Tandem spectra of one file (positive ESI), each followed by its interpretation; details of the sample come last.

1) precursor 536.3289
89.0598; 1000 C4H9O2+ | 133.0863; 599 C6H13O3+ | 87.0442; 275 C4H7O2+ | 177.1125; 110 C8H17O4+
113.0599; 95 C6H9O2+ | 131.0706; 61 C6H11O3+ | 69.0339; 56 C4H5O+ | 90.0631; 47
134.0896; 44 | 95.0492; 31 | 105.0548; 26 | 175.0967; 26
73.0287; 25 | 73.0652; 21 | 415.2549; 18 | 136.0761; 17
117.0912; 17 | 178.1157; 17 | 72.0811; 17 | 157.0863; 16
86.0967; 16 | 129.1024; 13
Interpretation: C22H50NO13+; most likely C22H46O13 as [M+NH4]+. No structure assigned. Estimated probability 0.81. RT 148 s.

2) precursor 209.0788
209.0788; 1000 C9H14NaO4+ (precursor) | 192.1022; 747 | 111.0443; 256 C6H7O2+ | 151.1121; 227
119.0859; 217 | 71.0495; 209 C4H7O+ | 149.0598; 208 C9H9O2+ | 133.1015; 207
131.0858; 165 | 99.0441; 134 C5H7O2+ | 149.0963; 133 | 95.0493; 132 C6H7O+
105.0700; 130 C8H9+ | 93.0699; 128 C7H9+ | 123.0806; 122 C8H11O+ | 99.0805; 114 C6H11O+
83.0493; 108 C5H7O+ | 107.0492; 100 C7H7O+ | 87.0441; 97 C4H7O2+ | 153.0910; 91
150.0998; 88 | 107.0857; 87 C8H11+
Interpretation: C9H14NaO4+; most likely C9H14O4 as [M+Na]+. No structure assigned. This ion alone may not settle the call. Estimated probability 0.84. RT 149 s.

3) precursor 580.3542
89.0598; 1000 C4H9O2+ | 133.0863; 525 C6H13O3+ | 87.0442; 274 C4H7O2+ | 177.1125; 115 C8H17O4+
113.0599; 80 C6H9O2+ | 69.0339; 58 C4H5O+ | 131.0706; 58 C6H11O3+ | 90.0632; 47
134.0895; 33 | 175.0968; 27 | 73.0651; 24 | 117.0914; 20
73.0287; 19 | 105.0548; 18 | 95.0493; 18 | 101.0600; 17
221.1389; 17 | 107.0704; 15 | 239.1482; 13 | 157.0862; 13
149.0810; 12 | 72.0812; 11
Interpretation: Ion formula probably C24H54NO14+. Class: Organooxygen compounds. Estimated probability 0.66. RT 153 s.
Chance of each structure for C24H50O14 [M+NH4]+: OCCOCCOCCOCCOCCOCCOCCOCCOCCOCCOCCOCCOO (0.20); OCCOCCOCCOCCOCCOCCOOCCOCCOCCOCCOCCOCCO (0.04); other (0.76)

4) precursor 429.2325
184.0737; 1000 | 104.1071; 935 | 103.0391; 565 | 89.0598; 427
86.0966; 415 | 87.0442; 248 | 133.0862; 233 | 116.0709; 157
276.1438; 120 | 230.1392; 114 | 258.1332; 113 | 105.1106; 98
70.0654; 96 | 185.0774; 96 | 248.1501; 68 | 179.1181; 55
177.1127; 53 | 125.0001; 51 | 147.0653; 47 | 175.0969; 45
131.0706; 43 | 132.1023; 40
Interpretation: Small ions: 133.0862 C6H13O3+, 116.0709 C5H10NO2+, 104.1071 C5H14NO+, 103.0391 C4H7O3+, 89.0598 C4H9O2+, 87.0442 C4H7O2+, 86.0966 C5H12N+, 70.0654 C4H8N+. Formula candidates: C17H34N4NaO7+, score 0.08. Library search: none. RT 154 s.

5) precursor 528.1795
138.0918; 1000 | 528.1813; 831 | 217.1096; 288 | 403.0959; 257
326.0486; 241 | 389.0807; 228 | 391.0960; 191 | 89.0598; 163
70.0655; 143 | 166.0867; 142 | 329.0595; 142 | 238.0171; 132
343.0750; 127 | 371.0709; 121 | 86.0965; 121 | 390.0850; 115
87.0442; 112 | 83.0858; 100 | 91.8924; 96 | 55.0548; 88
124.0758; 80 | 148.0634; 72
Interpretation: Small ions: 166.0867 C9H12NO2+, 138.0918 C8H12NO+, 124.0758 C7H10NO+, 89.0598 C4H9O2+, 87.0442 C4H7O2+, 86.0965 C5H12N+, 83.0858 C6H11+, 70.0655 C4H8N+, 55.0548 C4H7+. Formula candidates: C26H30N3O7S+, score 0.13. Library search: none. RT 168 s.

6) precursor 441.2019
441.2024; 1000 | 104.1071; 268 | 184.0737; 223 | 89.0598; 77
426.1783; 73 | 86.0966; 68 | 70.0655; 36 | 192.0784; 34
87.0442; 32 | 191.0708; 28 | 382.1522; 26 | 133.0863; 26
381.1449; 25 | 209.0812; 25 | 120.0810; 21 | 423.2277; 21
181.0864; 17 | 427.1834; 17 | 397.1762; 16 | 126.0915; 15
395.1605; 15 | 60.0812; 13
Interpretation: Small ions: 133.0863 C6H13O3+, 126.0915 C7H12NO+, 120.0810 C8H10N+, 104.1071 C5H14NO+, 89.0598 C4H9O2+, 87.0442 C4H7O2+, 86.0966 C5H12N+, 70.0655 C4H8N+. Formula candidates: C24H29N2O6+, score 0.29. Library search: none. RT 171 s.

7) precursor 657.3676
89.0598; 1000 C4H9O2+ (piece *CCOCCO) | 133.0864; 402 C6H13O3+ (piece *CCOCCOCCO) | 90.0631; 363 | 657.3674; 275 C28H58NaO15+ (precursor)
91.0641; 180 | 134.0897; 176 | 91.8920; 152 | 87.0442; 131 C4H7O2+
177.1122; 120 C8H17O4+ (piece *CCOCCOCCOCCO) | 135.0901; 93 | 88.0474; 72 | 86.0966; 67
70.0654; 62 | 532.6229; 52 | 179.9643; 52 | 265.1983; 51
154.9788; 51 | 408.9141; 50 | 356.6548; 49 | 394.8640; 49
137.0603; 47 C8H9O2+
Interpretation: [M+Na]+ of C28H58O15, probably HO-PEG14-OH, OCCOCCOCCOCCOCCOCCOCCOCCOCCOCCOCCOCCOCCOCCO. This ion alone may not settle the call. Estimated probability 0.80. RT 171 s.

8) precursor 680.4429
89.0598; 1000 C4H9O2+ | 133.0862; 467 C6H13O3+ | 87.0442; 271 C4H7O2+ | 177.1124; 114 C8H17O4+
131.0705; 37 | 113.0598; 35 | 90.0631; 33 | 73.0651; 30
134.0897; 26 | 175.0968; 25 | 107.0706; 16 | 221.1387; 16
178.1162; 15 | 117.0913; 15 | 59.0496; 13 | 130.0865; 13
157.0862; 10 | 103.0391; 10
Interpretation: C30H66NO15+; most likely C30H62O15 as [M+NH4]+. No structure assigned. Class: Organooxygen compounds. Estimated probability 0.87. RT 171 s.
Chance of each structure for C30H62O15 [M+NH4]+: CCOCCOCCOCCOCCOCCOCCOCCOCCOCCOCCOCCOCCOCCOCCO (0.43); OCCOCCOCCOCCOCCOCCOCCCCOCCOCCOCCOCCOCCOCCOCCO (0.17); other (0.40)

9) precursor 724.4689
89.0598; 1000 C4H9O2+ | 133.0862; 493 C6H13O3+ | 87.0442; 222 C4H7O2+ | 177.1125; 90 C8H17O4+
134.0893; 55 | 90.0631; 46 | 131.0707; 37 | 73.0651; 22
221.1386; 19 | 175.0967; 19 | 117.0913; 19 | 113.0599; 17
178.1159; 16 | 107.0704; 14 | 91.8907; 13 | 347.1581; 10
682.0480; 10
Interpretation: Ion formula probably C32H70NO16+. Estimated probability 0.59. RT 175 s.
Chance of each structure for C32H66O16 [M+NH4]+: OCCOCCOCCOCCOCCOCCOCCOCCCCOCCOCCOCCOCCOCCOCCOCCO (in silico) (0.11); CCOCCOCCOCCOCCOCCOCCOCCOCCOCCOCCOCCOCCOCCOCCOCCO (0.04); other (0.85)

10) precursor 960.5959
89.0598; 1000 C4H9O2+ (piece *CCOCCO) | 133.0863; 483 C6H13O3+ (piece *CCOCCOCCO) | 87.0442; 262 C4H7O2+ | 177.1124; 79 C8H17O4+ (piece *CCOCCOCCOCCO)
131.0706; 50 C6H11O3+ | 90.0631; 36 | 73.0651; 32 | 175.0968; 27
134.0895; 23 | 117.0912; 23 | 73.0287; 21 | 113.0599; 17
221.1386; 12 | 88.0475; 11 | 59.0496; 10
Interpretation: [M+NH4]+ of C42H86O22, probably OCCOCCOCCOCCOCCOCCOCCOCCOCCOCCOCCOCCOCCOCCOCCOCCOCCOCCOCCOCCOCCO. Class: Organooxygen compounds. Estimated probability 0.77. RT 188 s.
Chance of each structure for C42H86O22 [M+NH4]+: OCCOCCOCCOCCOCCOCCOCCOCCOCCOCCOCCOCCOCCOCCOCCOCCOCCOCCOCCOCCOCCO (0.77); other (0.23)

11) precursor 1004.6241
89.0598; 1000 C4H9O2+ (piece *CCOCCO) | 133.0862; 458 C6H13O3+ (piece *CCOCCOCCO) | 87.0442; 281 C4H7O2+ | 177.1124; 72 C8H17O4+ (piece *CCOCCOCCOCCO)
131.0706; 51 C6H11O3+ | 90.0631; 39 | 73.0651; 32 | 117.0912; 32
73.0287; 23 | 175.0968; 21 | 113.0599; 20 | 134.0895; 20
107.0704; 12
Interpretation: [M+NH4]+ of C44H90O23, probably OCCOCCOCCOCCOCCOCCOCCOCCOCCOCCOCCOCCOCCOCCOCCOCCOCCOCCOCCOCCOCCOCCO. Class: Organooxygen compounds. Estimated probability 0.75. RT 189 s.
Chance of each structure for C44H90O23 [M+NH4]+: OCCOCCOCCOCCOCCOCCOCCOCCOCCOCCOCCOCCOCCOCCOCCOCCOCCOCCOCCOCCOCCOCCO (0.75); other (0.25)

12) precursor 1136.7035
89.0598; 1000 C4H9O2+ | 133.0863; 445 C6H13O3+ | 87.0442; 315 C4H7O2+ | 177.1125; 74 C8H17O4+
131.0706; 56 C6H11O3+ | 73.0651; 37 | 117.0912; 35 | 90.0631; 34
73.0287; 32 | 175.0968; 23 | 113.0599; 23 | 134.0896; 22
115.0757; 12 | 59.0496; 11 | 107.0704; 11
Interpretation: Tentatively OCCOCCOCCOCCOCCOCCOCCOCCOCCOCCOCCOCCOCCOCCOCCOCCOCCOCCOCCOCCOCCOCCOCCOCCOCCO (C50H102O26, [M+NH4]+). Estimated probability 0.67. RT 194 s.
Chance of each structure for C50H102O26 [M+NH4]+: OCCOCCOCCOCCOCCOCCOCCOCCOCCOCCOCCOCCOCCOCCOCCOCCOCCOCCOCCOCCOCCOCCOCCOCCOCCO (0.67); other (0.33)

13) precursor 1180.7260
89.0598; 1000 C4H9O2+ | 133.0863; 448 C6H13O3+ | 87.0442; 329 C4H7O2+ | 177.1125; 81 C8H17O4+
131.0706; 57 C6H11O3+ | 73.0651; 40 | 73.0287; 33 | 117.0912; 33
90.0632; 33 | 175.0968; 28 | 113.0599; 25 | 134.0895; 21
115.0757; 13 | 107.0704; 13 | 88.0476; 10
Interpretation: Tentatively OCCOCCOCCOCCOCCOCCOCCOCCOCCOCCOCCOCCOCCOCCOCCOCCOCCOCCOCCOCCOCCOCCOCCOCCOCCOCCO (C52H106O27, [M+NH4]+). Estimated probability 0.56. RT 195 s.
Chance of each structure for C52H106O27 [M+NH4]+: OCCOCCOCCOCCOCCOCCOCCOCCOCCOCCOCCOCCOCCOCCOCCOCCOCCOCCOCCOCCOCCOCCOCCOCCOCCOCCO (0.56); other (0.44)

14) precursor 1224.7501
89.0598; 1000 C4H9O2+ | 133.0862; 445 C6H13O3+ | 87.0442; 317 C4H7O2+ | 177.1125; 74 C8H17O4+
131.0706; 60 C6H11O3+ | 73.0651; 45 C4H9O+ | 73.0287; 38 | 90.0631; 35
117.0912; 35 | 113.0599; 31 | 175.0968; 26 | 134.0895; 20
59.0496; 14 | 71.0495; 13 | 115.0757; 12 | 88.0476; 12
107.0704; 12
Interpretation: C54H114NO28+; most likely C54H110O28 as [M+NH4]+. No structure assigned. Estimated probability 0.76. RT 197 s.
Chance of each structure for C54H110O28 [M+NH4]+: heptacosaethylene glycol, OCCOCCOCCOCCOCCOCCOCCOCCOCCOCCOCCOCCOCCOCCOCCOCCOCCOCCOCCOCCOCCOCCOCCOCCOCCOCCOCCO (0.43); other (0.57)

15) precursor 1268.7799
89.0598; 1000 C4H9O2+ | 133.0863; 440 C6H13O3+ | 87.0442; 342 C4H7O2+ | 177.1124; 69 C8H17O4+
131.0706; 56 C6H11O3+ | 73.0287; 43 C3H5O2+ | 73.0651; 42 C4H9O+ | 117.0912; 37
113.0599; 36 | 175.0968; 30 | 90.0631; 29 | 134.0896; 24
71.0495; 17 | 115.0756; 14 | 59.0496; 11 | 88.0476; 11
Interpretation: Tentatively OCCOCCOCCOCCOCCOCCOCCOCCOCCOCCOCCOCCOCCOCCOCCOCCOCCOCCOCCOCCOCCOCCOCCOCCOCCOCCOCCOCCO (C56H114O29, [M+NH4]+). Estimated probability 0.51. RT 198 s.
Chance of each structure for C56H114O29 [M+NH4]+: OCCOCCOCCOCCOCCOCCOCCOCCOCCOCCOCCOCCOCCOCCOCCOCCOCCOCCOCCOCCOCCOCCOCCOCCOCCOCCOCCOCCO (0.51); other (0.49)

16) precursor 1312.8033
89.0598; 1000 C4H9O2+ | 133.0863; 443 C6H13O3+ | 87.0442; 336 C4H7O2+ | 177.1125; 71 C8H17O4+
131.0706; 56 C6H11O3+ | 73.0287; 42 C3H5O2+ | 73.0651; 41 C4H9O+ | 117.0912; 36
113.0599; 35 | 90.0631; 31 | 175.0968; 30 | 134.0895; 18
115.0756; 15 | 107.0704; 12 | 71.0495; 12 | 59.0496; 10
88.0476; 10
Interpretation: Tentatively OCCOCCOCCOCCOCCOCCOCCOCCOCCOCCOCCOCCOCCOCCOCCOCCOCCOCCOCCOCCOCCOCCOCCOCCOCCOCCOCCOCCOCCO (C58H118O30, [M+NH4]+). Estimated probability 0.53. RT 199 s.
Chance of each structure for C58H118O30 [M+NH4]+: OCCOCCOCCOCCOCCOCCOCCOCCOCCOCCOCCOCCOCCOCCOCCOCCOCCOCCOCCOCCOCCOCCOCCOCCOCCOCCOCCOCCOCCO (0.53); other (0.47)

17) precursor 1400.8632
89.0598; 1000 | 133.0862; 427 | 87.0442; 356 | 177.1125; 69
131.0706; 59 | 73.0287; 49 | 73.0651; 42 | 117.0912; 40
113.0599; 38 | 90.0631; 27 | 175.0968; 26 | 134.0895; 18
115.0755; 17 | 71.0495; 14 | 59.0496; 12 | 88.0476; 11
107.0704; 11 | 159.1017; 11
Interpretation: Small ions: 133.0862 C6H13O3+, 131.0706 C6H11O3+, 89.0598 C4H9O2+, 87.0442 C4H7O2+. No formula scored well. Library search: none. RT 201 s.

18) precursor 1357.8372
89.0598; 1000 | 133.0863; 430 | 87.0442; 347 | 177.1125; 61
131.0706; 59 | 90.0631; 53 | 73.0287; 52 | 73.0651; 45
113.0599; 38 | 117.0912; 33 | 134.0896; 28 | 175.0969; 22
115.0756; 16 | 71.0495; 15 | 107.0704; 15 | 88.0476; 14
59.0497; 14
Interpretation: Small ions: 133.0863 C6H13O3+, 131.0706 C6H11O3+, 89.0598 C4H9O2+, 87.0442 C4H7O2+, 73.0287 C3H5O2+. No formula scored well. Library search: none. RT 202 s.

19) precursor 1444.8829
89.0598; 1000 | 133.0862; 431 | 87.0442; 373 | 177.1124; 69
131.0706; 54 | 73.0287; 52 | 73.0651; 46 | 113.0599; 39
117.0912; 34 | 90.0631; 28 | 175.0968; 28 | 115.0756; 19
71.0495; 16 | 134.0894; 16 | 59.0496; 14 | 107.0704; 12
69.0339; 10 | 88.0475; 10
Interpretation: Small ions: 133.0862 C6H13O3+, 131.0706 C6H11O3+, 89.0598 C4H9O2+, 87.0442 C4H7O2+, 73.0287 C3H5O2+. No formula scored well. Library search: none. RT 202 s.

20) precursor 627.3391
89.0598; 1000 | 133.0863; 503 | 180.1022; 287 C10H14NO2+ | 87.0442; 255 C4H7O2+
377.1707; 254 C19H25N2O6+ | 73.0287; 221 C3H5O2+ | 177.1125; 176 | 126.0917; 125 C7H12NO+
102.0677; 116 | 80.0546; 97 | 73.0651; 97 C4H9O+ | 166.0863; 73 C9H12NO2+
90.0631; 70 | 502.2554; 69 C26H36N3O7+ | 124.0810; 67 | 83.0857; 64 C6H11+
221.1384; 64 | 58.0418; 56 | 378.1746; 55 | 309.1810; 54 C16H25N2O4+
55.0548; 53 C4H7+ | 194.1181; 51 C11H16NO2+
Interpretation: C33H47N4O8+; most likely C33H46N4O8 as [M+H]+. No structure assigned. Class: Tetrapyrroles and derivatives. A better scan would help confirm this. Estimated probability 0.91. RT 228 s.

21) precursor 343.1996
343.1996; 1000 C18H28N2NaO3+ (precursor) | 89.0598; 115 | 148.0737; 104 C7H11NNaO+ | 163.0755; 97 C10H11O2+
133.0863; 79 | 105.0338; 69 C7H5O+ | 202.0845; 46 C10H13NNaO2+ | 167.1068; 44 C10H15O2+
93.0700; 41 C7H9+ | 95.0855; 41 C7H11+ | 99.0442; 40 C5H7O2+ | 291.1953; 36 C18H27O3+
218.1158; 34 C11H17NNaO2+ | 107.0857; 33 C8H11+ | 149.0596; 31 C9H9O2+ | 81.0701; 30 C6H9+
149.0965; 29 C10H13O+ | 307.1909; 28 | 309.2062; 28 | 119.0859; 27 C9H11+
183.1019; 25 C10H15O3+ | 97.0648; 25 C6H9O+
Interpretation: Ion formula probably C18H28N2NaO3+. Estimated probability 0.61. RT 230 s.

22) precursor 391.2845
149.0235; 1000 C8H5O3+ | 327.2685; 804 C23H35O+ | 215.1797; 561 C16H23+ | 355.2635; 382 C24H35O2+
373.2738; 316 C24H37O3+ | 309.2578; 251 C23H33+ | 328.2717; 230 | 147.1171; 214 C11H15+
107.0857; 203 C8H11+ | 121.1015; 189 C9H13+ | 201.1644; 158 C15H21+ | 71.0859; 143 C5H11+
57.0704; 141 C4H9+ | 95.0856; 141 C7H11+ | 337.2534; 130 C24H33O+ | 145.1014; 121 C11H13+
161.1326; 119 C12H17+ | 119.0858; 118 C9H11+ | 159.1170; 112 C12H15+ | 133.1015; 103 C10H13+
216.1830; 101 | 213.1642; 100 C16H21+
Interpretation: Likely 12-Ketolithocholic acid, CC(CCC(=O)O)C1CCC2C3CCC4CC(O)CCC4(C)C3CC(=O)C12C or a close isomer (C24H38O4, [M+H]+). Estimated probability 0.80. RT 264 s.
Chance of each structure for C24H38O4 [M+H]+: 12-Ketolithocholic acid, CC(CCC(=O)O)C1CCC2C3CCC4CC(O)CCC4(C)C3CC(=O)C12C (0.21); 3beta-Hydroxy-11-oxo-5beta-cholan-24-oic Acid, CC(CCC(=O)O)C1CCC2C3CCC4CC(O)CCC4(C)C3C(=O)CC12C (0.10); 7beta-Hydroxy-12-oxo-5beta-cholan-24-oic Acid, CC(CCC(=O)O)C1CCC2C3C(O)CC4CCCCC4(C)C3CC(=O)C12C (0.09); CC(CCC(=O)O)C1CCC2C3CCC4CCCCC4(C)C3C(O)C(=O)C12C (in silico) (0.04); other (0.56)

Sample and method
Sample origin: Homo sapiens
Instrument: Q Exactive
Study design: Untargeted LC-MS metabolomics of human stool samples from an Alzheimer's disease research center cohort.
Material: stool
Data set: U19 Stanford ADRC Samples
Tags: metabolomics, stool samples
